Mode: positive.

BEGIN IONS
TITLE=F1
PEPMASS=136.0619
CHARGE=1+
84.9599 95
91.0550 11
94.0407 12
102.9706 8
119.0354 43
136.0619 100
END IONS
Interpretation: Composition C5H6N5+; not identified further. tR 233 s.

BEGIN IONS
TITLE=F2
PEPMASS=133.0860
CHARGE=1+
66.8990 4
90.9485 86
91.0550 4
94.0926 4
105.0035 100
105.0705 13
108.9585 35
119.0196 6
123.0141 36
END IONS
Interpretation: Ion formula probably C6H13O3+. Some main peaks are unassigned, so the spectrum may be mixed. tR 234 s.

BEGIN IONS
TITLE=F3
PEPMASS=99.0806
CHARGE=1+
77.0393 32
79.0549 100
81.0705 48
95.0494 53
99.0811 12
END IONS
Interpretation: Ion C6H11O+, likely [M+H]+ of C6H10O; structure open. tR 232 s.

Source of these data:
Instrument: Thermo Fusion
Material: metabolite standards
Run type: standard
Study: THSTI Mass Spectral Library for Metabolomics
Keywords: metabolomics, standards
